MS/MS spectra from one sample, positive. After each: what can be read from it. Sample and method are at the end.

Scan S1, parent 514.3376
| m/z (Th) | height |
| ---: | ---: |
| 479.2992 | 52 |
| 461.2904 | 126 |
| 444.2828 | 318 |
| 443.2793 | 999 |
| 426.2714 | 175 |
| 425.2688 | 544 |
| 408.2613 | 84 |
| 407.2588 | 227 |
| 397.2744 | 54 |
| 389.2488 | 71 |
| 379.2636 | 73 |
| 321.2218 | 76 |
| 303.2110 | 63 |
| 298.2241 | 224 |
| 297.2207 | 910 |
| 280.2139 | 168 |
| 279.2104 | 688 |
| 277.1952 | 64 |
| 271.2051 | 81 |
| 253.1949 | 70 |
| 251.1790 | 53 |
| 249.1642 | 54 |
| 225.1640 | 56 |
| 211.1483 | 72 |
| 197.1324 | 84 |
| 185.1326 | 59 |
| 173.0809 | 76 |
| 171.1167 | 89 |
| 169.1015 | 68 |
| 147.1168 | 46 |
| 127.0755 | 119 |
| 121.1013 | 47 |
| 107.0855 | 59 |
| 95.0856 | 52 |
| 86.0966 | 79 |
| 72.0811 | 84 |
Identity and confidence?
C27H48NO8+; most likely C27H44O8 as [M+NH4]+. No structure assigned. Retention 3.0 min.
Fragment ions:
- 95.0856: C7H11+
- 107.0855: C8H11+
- 127.0755: C7H11O2+
- 147.1168: C11H15+
- 169.1015: C13H13+
- 171.1167: C13H15+
- 173.0809: C8H13O4+
- 185.1326: C14H17+
- 197.1324: C15H17+
- 211.1483: C16H19+
- 225.1640: C17H21+
- 249.1642: C19H21+
- 251.1790: C19H23+
- 253.1949: C19H25+
- 271.2051: C19H27O+
- 277.1952: C21H25+
- 279.2104: C21H27+
- 379.2636: C26H35O2+
- 397.2744: C26H37O3+
- 425.2688: C27H37O4+ (H11NO4 lost)
- 443.2793: C27H39O5+ (H9NO3 lost)
- 461.2904: C27H41O6+ (2 H2O + NH3 lost)
- 479.2992: C27H43O7+ (H2O + NH3 lost)

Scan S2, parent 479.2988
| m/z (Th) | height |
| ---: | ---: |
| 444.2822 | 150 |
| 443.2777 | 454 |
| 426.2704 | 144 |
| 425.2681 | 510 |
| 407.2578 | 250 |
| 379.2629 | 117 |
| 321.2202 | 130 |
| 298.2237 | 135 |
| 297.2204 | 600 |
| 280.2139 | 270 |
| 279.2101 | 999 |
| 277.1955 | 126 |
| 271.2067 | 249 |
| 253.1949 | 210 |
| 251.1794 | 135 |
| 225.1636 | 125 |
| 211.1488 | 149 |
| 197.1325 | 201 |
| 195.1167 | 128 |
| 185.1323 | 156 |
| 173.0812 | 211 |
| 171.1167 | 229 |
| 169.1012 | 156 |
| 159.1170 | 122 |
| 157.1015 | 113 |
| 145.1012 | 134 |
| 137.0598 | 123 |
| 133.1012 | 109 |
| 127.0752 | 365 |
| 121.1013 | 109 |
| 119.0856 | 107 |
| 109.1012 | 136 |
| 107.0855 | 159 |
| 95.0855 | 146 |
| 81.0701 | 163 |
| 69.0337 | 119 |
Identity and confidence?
Ion formula probably C27H43O7+. This scan alone may not settle the call. Retention 3.0 min.
Fragment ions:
- 69.0337: C4H5O+
- 81.0701: C6H9+
- 95.0855: C7H11+
- 107.0855: C8H11+
- 109.1012: C8H13+
- 119.0856: C9H11+
- 127.0752: C7H11O2+
- 133.1012: C10H13+
- 137.0598: C8H9O2+
- 145.1012: C11H13+
- 157.1015: C12H13+
- 159.1170: C12H15+
- 169.1012: C13H13+
- 171.1167: C13H15+
- 173.0812: C8H13O4+
- 185.1323: C14H17+
- 195.1167: C15H15+
- 197.1325: C15H17+
- 211.1488: C16H19+
- 225.1636: C17H21+
- 251.1794: C19H23+
- 253.1949: C19H25+
- 271.2067: C19H27O+
- 297.2204: C21H29O+
- 379.2629: C26H35O2+
- 407.2578: C27H35O3+ (H8O4 lost)
- 425.2681: C27H37O4+ (3 H2O lost)
- 443.2777: C27H39O5+ (2 H2O lost)

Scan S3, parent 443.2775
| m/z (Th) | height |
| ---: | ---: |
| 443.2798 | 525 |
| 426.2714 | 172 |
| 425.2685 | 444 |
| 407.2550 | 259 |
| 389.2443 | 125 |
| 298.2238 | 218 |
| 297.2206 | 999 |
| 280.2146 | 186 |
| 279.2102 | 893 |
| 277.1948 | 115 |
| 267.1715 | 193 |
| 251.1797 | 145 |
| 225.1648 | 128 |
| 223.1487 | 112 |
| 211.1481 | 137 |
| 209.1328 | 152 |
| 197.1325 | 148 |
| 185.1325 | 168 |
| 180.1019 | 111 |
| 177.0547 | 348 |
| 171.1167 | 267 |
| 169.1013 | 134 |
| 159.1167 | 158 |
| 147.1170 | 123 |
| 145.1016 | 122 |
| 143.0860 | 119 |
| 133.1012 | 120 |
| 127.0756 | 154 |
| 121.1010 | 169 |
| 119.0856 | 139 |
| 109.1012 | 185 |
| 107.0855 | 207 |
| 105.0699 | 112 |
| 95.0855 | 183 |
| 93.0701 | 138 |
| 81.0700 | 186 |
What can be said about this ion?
Ion formula probably C27H39O5+. This scan alone may not settle the call. Retention 3.0 min.
Fragment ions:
- 81.0700: C6H9+
- 93.0701: C7H9+
- 95.0855: C7H11+
- 105.0699: C8H9+
- 107.0855: C8H11+
- 109.1012: C8H13+
- 119.0856: C9H11+
- 127.0756: C7H11O2+
- 133.1012: C10H13+
- 143.0860: C11H11+
- 145.1016: C11H13+
- 147.1170: C11H15+
- 159.1167: C12H15+
- 169.1013: C13H13+
- 171.1167: C13H15+
- 177.0547: C10H9O3+
- 185.1325: C14H17+
- 197.1325: C15H17+
- 209.1328: C16H17+
- 211.1481: C16H19+
- 223.1487: C17H19+
- 225.1648: C17H21+
- 251.1797: C19H23+
- 277.1948: C21H25+
- 279.2102: C21H27+
- 297.2206: C21H29O+
- 425.2685: C27H37O4+ (H2O lost)
- 443.2798: C27H39O5+ (precursor)

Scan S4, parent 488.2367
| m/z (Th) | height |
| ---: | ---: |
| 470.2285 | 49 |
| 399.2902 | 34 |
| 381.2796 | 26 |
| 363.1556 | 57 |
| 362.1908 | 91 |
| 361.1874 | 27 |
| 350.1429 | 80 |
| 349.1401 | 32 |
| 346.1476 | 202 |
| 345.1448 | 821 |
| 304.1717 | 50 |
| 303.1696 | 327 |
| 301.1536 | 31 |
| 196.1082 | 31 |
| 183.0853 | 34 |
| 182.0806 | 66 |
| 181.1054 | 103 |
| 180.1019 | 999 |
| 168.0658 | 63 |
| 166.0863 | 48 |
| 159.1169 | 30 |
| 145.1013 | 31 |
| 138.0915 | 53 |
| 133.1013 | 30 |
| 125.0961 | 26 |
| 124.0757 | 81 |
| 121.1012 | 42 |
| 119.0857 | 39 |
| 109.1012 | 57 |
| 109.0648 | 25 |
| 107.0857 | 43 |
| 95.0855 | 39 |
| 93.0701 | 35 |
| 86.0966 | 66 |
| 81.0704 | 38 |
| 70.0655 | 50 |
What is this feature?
Ion formula probably C25H34N3O7+. This scan alone may not settle the call. Retention 3.0 min.
Fragment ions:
- 70.0655: C4H8N+
- 86.0966: C5H12N+
- 107.0857: C8H11+
- 109.1012: C8H13+
- 124.0757: C7H10NO+
- 138.0915: C8H12NO+
- 166.0863: C9H12NO2+
- 168.0658: C8H10NO3+
- 180.1019: C10H14NO2+
- 182.0806: C9H12NO3+
- 303.1696: C17H23N2O3+
- 345.1448: C18H21N2O5+
- 362.1908: C15H28N3O7+
- 363.1556: C18H23N2O6+
- 470.2285: C25H32N3O6+ (H2O lost)

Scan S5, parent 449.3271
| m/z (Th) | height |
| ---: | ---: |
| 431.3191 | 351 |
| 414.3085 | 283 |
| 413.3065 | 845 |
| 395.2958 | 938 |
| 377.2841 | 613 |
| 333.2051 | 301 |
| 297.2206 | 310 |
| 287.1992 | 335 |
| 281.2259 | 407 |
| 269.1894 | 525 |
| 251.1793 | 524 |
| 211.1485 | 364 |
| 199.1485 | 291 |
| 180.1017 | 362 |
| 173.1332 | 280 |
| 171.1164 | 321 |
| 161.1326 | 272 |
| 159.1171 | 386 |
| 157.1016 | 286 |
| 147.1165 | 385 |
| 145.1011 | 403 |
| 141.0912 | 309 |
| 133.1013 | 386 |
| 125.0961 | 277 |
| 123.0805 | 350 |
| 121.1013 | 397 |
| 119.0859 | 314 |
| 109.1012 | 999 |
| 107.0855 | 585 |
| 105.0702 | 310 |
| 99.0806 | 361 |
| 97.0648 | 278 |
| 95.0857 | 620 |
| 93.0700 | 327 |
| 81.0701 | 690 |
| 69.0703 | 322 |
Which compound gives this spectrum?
Precursor loses H2O to 431.3191, 2 H2O to 413.3065, 3 H2O to 395.2958. Low-mass fragments fit 173.1332 C13H17+, 161.1326 C12H17+, 159.1171 C12H15+, 157.1016 C12H13+, 147.1165 C11H15+, 145.1011 C11H13+, 133.1013 C10H13+, 119.0859 C9H11+, 109.1012 C8H13+, 107.0855 C8H11+, 105.0702 C8H9+, 95.0857 C7H11+, 93.0700 C7H9+, 81.0701 C6H9+, 69.0703 C5H9+. No confident formula. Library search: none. Retention 3.0 min.

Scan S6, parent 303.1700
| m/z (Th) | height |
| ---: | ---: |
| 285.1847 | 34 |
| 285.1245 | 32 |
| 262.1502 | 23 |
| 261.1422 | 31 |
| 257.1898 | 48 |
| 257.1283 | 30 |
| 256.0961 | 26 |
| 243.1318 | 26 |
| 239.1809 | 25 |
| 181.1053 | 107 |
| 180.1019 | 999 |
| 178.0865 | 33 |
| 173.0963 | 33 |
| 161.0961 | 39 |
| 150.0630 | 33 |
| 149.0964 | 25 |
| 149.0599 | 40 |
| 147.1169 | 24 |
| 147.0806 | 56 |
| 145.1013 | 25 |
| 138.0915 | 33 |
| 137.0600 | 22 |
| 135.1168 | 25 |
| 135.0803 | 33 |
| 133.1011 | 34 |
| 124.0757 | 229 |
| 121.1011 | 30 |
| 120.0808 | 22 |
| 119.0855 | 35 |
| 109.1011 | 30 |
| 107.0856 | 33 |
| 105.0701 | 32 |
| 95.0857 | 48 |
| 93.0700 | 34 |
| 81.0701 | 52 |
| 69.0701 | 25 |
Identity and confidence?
Ion formula probably C17H23N2O3+. Retention 3.1 min.
Fragment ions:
- 81.0701: C6H9+
- 95.0857: C7H11+
- 124.0757: C7H10NO+
- 147.0806: C10H11O+
- 180.1019: C10H14NO2+

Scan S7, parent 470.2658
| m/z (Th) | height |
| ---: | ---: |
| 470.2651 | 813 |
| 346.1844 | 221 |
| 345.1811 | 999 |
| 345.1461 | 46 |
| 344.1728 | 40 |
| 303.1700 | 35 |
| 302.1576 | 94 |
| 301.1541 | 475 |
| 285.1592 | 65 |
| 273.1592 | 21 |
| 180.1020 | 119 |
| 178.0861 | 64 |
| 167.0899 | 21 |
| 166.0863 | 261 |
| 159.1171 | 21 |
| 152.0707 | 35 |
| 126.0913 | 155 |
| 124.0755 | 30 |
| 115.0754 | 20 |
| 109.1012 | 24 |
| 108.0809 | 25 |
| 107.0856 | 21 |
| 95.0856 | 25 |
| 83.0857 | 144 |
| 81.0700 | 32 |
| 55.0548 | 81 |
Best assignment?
Low-mass fragments fit 83.0857 C6H11+, 55.0548 C4H7+. No confident formula. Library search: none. Retention 3.1 min.

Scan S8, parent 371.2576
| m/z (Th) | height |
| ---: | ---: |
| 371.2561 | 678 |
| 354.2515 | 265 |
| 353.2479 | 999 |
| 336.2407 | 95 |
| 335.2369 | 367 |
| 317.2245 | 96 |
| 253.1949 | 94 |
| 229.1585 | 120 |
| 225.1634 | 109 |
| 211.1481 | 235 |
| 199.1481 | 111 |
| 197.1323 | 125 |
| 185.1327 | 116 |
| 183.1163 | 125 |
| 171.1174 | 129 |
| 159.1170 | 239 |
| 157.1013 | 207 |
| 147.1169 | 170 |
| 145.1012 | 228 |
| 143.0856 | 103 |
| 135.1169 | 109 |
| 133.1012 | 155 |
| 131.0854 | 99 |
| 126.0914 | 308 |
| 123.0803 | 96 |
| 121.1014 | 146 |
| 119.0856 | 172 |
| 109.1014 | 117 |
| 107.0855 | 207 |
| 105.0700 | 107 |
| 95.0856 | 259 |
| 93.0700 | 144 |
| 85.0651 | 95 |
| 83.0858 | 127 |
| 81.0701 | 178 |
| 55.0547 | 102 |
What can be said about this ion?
C24H35O3+; most likely C24H38O5 as [M+H-2H2O]+. No structure assigned. Likely class: Steroids and steroid derivatives. Retention 3.1 min.
Structure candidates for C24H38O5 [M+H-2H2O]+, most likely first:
- 0.12 CC(CCC(=O)O)C1CCC2C3C(=CC(O)C12C)C1(C)CCC(O)CC1CC3O
- 0.10 CC(CCC(=O)O)C1CCC2C3C(=O)C(O)C4CC(O)CCC4(C)C3CCC12C
- 0.03 CC(CCC(=O)O)C1CCC2C3C(O)C=C4CC(O)CCC4(C)C3C(O)CC12C
- 0.75 not listed
Fragment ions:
- 55.0547: C4H7+
- 81.0701: C6H9+
- 83.0858: C6H11+
- 85.0651: C5H9O+
- 93.0700: C7H9+
- 95.0856: C7H11+
- 105.0700: C8H9+
- 107.0855: C8H11+
- 109.1014: C8H13+
- 119.0856: C9H11+
- 123.0803: C8H11O+
- 131.0854: C10H11+
- 133.1012: C10H13+
- 135.1169: C10H15+
- 143.0856: C11H11+
- 145.1012: C11H13+
- 147.1169: C11H15+
- 157.1013: C12H13+
- 159.1170: C12H15+
- 171.1174: C13H15+
- 183.1163: C14H15+
- 185.1327: C14H17+
- 197.1323: C15H17+
- 199.1481: C15H19+
- 211.1481: C16H19+
- 225.1634: C17H21+
- 229.1585: C16H21O+
- 253.1949: C19H25+
- 317.2245: C24H29+ (3 H2O lost)
- 335.2369: C24H31O+ (2 H2O lost)
- 353.2479: C24H33O2+ (H2O lost)
- 371.2561: C24H35O3+ (precursor)

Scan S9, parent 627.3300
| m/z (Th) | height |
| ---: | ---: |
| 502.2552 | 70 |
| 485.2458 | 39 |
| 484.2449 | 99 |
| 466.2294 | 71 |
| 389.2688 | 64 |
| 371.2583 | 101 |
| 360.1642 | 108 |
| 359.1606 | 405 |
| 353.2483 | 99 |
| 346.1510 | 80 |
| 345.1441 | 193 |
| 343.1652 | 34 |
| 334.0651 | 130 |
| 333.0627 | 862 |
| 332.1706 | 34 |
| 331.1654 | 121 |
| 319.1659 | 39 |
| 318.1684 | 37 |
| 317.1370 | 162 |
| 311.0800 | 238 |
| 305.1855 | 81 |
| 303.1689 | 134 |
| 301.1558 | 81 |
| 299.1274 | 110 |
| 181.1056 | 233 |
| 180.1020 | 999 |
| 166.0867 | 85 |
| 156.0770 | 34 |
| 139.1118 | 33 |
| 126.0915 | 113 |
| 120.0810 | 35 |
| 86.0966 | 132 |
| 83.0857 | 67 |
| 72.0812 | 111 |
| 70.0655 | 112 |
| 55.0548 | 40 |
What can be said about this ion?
Low-mass fragments fit 86.0966 C5H12N+, 83.0857 C6H11+, 72.0812 C4H10N+, 70.0655 C4H8N+. No confident formula. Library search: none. Retention 3.1 min.

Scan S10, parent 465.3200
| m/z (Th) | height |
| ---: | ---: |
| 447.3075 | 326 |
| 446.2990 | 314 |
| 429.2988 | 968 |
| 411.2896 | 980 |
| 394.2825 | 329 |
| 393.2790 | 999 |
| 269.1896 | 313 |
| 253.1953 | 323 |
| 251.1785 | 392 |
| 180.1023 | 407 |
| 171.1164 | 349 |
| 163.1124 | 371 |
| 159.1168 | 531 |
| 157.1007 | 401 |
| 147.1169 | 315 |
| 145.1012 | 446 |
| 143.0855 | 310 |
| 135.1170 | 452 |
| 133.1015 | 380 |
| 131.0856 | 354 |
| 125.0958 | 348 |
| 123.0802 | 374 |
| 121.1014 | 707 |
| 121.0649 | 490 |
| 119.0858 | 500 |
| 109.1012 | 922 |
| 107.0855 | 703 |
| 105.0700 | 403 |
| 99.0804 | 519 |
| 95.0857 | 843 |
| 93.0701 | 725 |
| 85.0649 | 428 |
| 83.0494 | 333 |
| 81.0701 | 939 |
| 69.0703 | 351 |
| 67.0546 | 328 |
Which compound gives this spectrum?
Precursor loses H2O to 447.3075, 2 H2O to 429.2988, 3 H2O to 411.2896. Low-mass fragments fit 171.1164 C13H15+, 163.1124 C11H15O+, 159.1168 C12H15+, 157.1007 C12H13+, 147.1169 C11H15+, 145.1012 C11H13+, 143.0855 C11H11+, 135.1170 C10H15+, 133.1015 C10H13+, 131.0856 C10H11+, 119.0858 C9H11+, 109.1012 C8H13+, 107.0855 C8H11+, 105.0700 C8H9+, 95.0857 C7H11+, 93.0701 C7H9+, 81.0701 C6H9+, 69.0703 C5H9+, 67.0546 C5H7+. No confident formula. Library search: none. Retention 3.1 min.

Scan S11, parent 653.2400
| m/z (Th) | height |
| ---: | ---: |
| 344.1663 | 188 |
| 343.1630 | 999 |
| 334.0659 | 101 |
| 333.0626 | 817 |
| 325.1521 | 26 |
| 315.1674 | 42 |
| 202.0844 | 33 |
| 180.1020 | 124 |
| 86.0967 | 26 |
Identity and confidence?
Ranked ion formulas (unconfirmed): C26H41N2O17+ 0.15. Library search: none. Retention 3.1 min.

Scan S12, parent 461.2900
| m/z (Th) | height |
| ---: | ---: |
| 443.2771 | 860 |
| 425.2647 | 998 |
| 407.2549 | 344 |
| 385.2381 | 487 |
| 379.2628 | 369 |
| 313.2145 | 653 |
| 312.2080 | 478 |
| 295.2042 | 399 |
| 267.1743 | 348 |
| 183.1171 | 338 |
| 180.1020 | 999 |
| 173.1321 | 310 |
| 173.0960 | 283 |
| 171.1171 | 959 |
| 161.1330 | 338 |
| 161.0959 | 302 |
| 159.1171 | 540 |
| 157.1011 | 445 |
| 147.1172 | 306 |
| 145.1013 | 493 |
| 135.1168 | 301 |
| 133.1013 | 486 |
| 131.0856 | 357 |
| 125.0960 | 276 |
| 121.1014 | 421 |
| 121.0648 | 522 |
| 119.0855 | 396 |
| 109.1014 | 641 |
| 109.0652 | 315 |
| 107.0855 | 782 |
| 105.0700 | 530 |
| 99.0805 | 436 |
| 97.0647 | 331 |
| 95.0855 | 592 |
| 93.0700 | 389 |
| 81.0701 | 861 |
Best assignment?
Ion formula probably C27H41O6+. Retention 3.1 min.
Fragment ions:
- 81.0701: C6H9+
- 93.0700: C7H9+
- 95.0855: C7H11+
- 97.0647: C6H9O+
- 99.0805: C6H11O+
- 105.0700: C8H9+
- 107.0855: C8H11+
- 109.0652: C7H9O+
- 109.1014: C8H13+
- 119.0855: C9H11+
- 121.0648: C8H9O+
- 125.0960: C8H13O+
- 131.0856: C10H11+
- 133.1013: C10H13+
- 135.1168: C10H15+
- 145.1013: C11H13+
- 147.1172: C11H15+
- 157.1011: C12H13+
- 159.1171: C12H15+
- 161.0959: C11H13O+
- 161.1330: C12H17+
- 171.1171: C13H15+
- 173.0960: C12H13O+
- 173.1321: C13H17+
- 183.1171: C14H15+
- 267.1743: C19H23O+
- 295.2042: C21H27O+
- 312.2080: C21H28O2+•
- 313.2145: C21H29O2+
- 379.2628: C26H35O2+ (CH6O4 lost)
- 385.2381: C24H33O4+ (C3H8O2 lost)
- 443.2771: C27H39O5+ (H2O lost)

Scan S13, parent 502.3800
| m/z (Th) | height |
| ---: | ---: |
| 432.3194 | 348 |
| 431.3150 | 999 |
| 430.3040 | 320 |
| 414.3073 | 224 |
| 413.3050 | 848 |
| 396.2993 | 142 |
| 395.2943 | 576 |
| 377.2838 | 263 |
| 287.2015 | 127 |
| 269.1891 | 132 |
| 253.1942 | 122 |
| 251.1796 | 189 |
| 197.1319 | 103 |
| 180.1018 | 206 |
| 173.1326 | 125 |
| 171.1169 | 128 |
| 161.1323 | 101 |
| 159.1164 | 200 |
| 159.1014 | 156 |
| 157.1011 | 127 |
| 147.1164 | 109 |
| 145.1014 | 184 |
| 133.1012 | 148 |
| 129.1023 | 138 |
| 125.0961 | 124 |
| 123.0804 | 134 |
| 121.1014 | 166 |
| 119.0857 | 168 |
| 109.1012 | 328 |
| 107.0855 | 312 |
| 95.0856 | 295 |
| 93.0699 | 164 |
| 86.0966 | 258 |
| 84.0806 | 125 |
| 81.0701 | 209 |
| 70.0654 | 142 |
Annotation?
Low-mass fragments fit 173.1326 C13H17+, 171.1169 C13H15+, 161.1323 C12H17+, 159.1164 C12H15+, 157.1011 C12H13+, 147.1164 C11H15+, 145.1014 C11H13+, 133.1012 C10H13+, 119.0857 C9H11+, 109.1012 C8H13+, 107.0855 C8H11+, 95.0856 C7H11+, 93.0699 C7H9+, 86.0966 C5H12N+, 84.0806 C5H10N+, 81.0701 C6H9+, 70.0654 C4H8N+. Possible markers: 86.0966 (leucine or isoleucine immonium). No confident formula. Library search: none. Retention 3.1 min.

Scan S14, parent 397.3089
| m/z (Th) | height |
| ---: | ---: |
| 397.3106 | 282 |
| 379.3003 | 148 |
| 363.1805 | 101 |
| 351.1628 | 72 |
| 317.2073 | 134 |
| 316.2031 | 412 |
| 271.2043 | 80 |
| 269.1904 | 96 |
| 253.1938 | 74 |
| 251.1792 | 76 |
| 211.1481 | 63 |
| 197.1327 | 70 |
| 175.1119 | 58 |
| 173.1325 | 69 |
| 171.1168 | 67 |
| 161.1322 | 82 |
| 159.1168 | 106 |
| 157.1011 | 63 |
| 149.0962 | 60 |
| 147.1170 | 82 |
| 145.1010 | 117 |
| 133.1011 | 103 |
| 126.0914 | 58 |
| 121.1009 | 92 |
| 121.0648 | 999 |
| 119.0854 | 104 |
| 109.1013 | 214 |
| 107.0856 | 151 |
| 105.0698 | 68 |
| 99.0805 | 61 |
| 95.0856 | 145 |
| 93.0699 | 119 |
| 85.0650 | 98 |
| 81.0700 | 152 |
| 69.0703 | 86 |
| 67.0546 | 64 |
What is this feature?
Ion formula probably C27H41O2+. Retention 3.1 min.
Fragment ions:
- 67.0546: C5H7+
- 69.0703: C5H9+
- 81.0700: C6H9+
- 85.0650: C5H9O+
- 93.0699: C7H9+
- 95.0856: C7H11+
- 99.0805: C6H11O+
- 105.0698: C8H9+
- 107.0856: C8H11+
- 109.1013: C8H13+
- 119.0854: C9H11+
- 121.0648: C8H9O+
- 133.1011: C10H13+
- 145.1010: C11H13+
- 147.1170: C11H15+
- 149.0962: C10H13O+
- 157.1011: C12H13+
- 159.1168: C12H15+
- 161.1322: C12H17+
- 171.1168: C13H15+
- 173.1325: C13H17+
- 175.1119: C12H15O+
- 197.1327: C15H17+
- 211.1481: C16H19+
- 251.1792: C19H23+
- 253.1938: C19H25+
- 269.1904: C19H25O+
- 271.2043: C19H27O+
- 379.3003: C27H39O+ (H2O lost)
- 397.3106: C27H41O2+ (precursor)

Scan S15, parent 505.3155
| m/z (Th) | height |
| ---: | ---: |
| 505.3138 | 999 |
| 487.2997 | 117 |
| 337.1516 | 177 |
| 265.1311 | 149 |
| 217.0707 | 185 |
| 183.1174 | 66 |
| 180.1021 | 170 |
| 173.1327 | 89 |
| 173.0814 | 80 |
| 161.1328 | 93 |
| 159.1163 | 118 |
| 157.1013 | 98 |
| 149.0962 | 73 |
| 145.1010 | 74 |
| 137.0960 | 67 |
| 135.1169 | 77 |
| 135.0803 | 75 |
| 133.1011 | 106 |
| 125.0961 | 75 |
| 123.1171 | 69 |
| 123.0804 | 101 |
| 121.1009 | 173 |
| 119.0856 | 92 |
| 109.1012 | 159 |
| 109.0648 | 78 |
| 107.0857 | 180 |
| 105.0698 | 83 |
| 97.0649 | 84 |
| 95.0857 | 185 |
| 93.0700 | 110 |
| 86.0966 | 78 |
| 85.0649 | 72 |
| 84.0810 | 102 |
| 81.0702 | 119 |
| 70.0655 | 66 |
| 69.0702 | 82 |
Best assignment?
Low-mass fragments fit 173.1327 C13H17+, 161.1328 C12H17+, 159.1163 C12H15+, 157.1013 C12H13+, 145.1010 C11H13+, 135.1169 C10H15+, 133.1011 C10H13+, 123.1171 C9H15+, 119.0856 C9H11+, 109.1012 C8H13+, 107.0857 C8H11+, 105.0698 C8H9+, 95.0857 C7H11+, 93.0700 C7H9+, 86.0966 C5H12N+, 84.0810 C5H10N+, 81.0702 C6H9+, 70.0655 C4H8N+, 69.0702 C5H9+. Possible markers: 86.0966 (leucine or isoleucine immonium), 84.0810 (lysine or pipecolate immonium), 70.0655 (proline immonium). No confident formula. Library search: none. Retention 3.1 min.

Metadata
Sample origin: Rattus norvegicus
Instrument: Q Exactive
Material: feces
Project: ONR RatStudy
Accession: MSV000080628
